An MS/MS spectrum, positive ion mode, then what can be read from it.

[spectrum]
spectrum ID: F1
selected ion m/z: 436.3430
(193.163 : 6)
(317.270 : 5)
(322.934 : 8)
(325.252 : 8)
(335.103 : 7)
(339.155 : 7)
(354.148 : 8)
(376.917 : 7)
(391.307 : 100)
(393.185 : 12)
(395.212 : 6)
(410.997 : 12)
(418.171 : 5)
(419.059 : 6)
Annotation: Candidate ion formulas, none certain: C26H46NO4+ (score 0.09, explains 26%). Retention 1.1 min.

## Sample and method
Species: Homo sapiens
Instrument: LTQ Orbitrap Velos
Preparation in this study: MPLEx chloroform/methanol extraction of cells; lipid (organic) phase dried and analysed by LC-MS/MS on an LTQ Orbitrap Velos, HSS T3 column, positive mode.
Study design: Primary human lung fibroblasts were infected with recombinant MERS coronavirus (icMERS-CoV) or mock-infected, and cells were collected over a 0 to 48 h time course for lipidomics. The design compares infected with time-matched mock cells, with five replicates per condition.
Time: 48 h
Material: primary lung fibroblasts
Method: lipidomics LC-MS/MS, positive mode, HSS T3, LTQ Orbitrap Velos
Treatment: icMERS-CoV infection
Title: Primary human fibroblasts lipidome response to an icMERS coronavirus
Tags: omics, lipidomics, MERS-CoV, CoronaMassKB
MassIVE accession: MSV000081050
